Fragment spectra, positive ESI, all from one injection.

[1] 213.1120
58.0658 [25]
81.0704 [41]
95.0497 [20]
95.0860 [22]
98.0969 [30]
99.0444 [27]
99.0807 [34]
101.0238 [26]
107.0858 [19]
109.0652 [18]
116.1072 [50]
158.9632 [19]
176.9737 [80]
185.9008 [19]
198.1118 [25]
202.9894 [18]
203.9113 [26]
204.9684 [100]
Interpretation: The ion is C11H17O4+. This scan alone may not settle the call. Some main peaks are unassigned, so the spectrum may be mixed. RT 104 s.

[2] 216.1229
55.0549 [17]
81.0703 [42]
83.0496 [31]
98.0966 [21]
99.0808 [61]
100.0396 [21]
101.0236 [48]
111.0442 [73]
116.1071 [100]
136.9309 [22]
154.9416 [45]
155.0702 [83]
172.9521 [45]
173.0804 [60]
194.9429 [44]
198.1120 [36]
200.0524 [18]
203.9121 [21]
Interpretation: Peaks explained: 155.0702 C8H11O3+, 116.1071 C6H14NO+, 111.0442 C6H7O2+, 99.0808 C6H11O+. Ion C10H18NO4+, likely [M+H]+ of C10H17NO4; structure open. (p = 0.80). RT 107 s.

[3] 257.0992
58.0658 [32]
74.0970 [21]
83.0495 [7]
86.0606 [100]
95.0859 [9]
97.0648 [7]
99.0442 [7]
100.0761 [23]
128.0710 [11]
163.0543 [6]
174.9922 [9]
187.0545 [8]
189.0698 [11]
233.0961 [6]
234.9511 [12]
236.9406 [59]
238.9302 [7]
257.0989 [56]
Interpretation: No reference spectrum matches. Formula: undetermined. Small ions: 97.0648 C6H9O+, 95.0859 C7H11+, 83.0495 C5H7O+. RT 109 s.

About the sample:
Source given for the study: environmental samples
Mass spectrometer: Q Exactive HF
Preparation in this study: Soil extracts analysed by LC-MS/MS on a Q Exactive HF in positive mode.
Setting: forest
Material: forest soil
Method: positive mode LC-MS/MS, Q Exactive HF
Title: Tuebingen Forest Soil Meta-Metabolome
MassIVE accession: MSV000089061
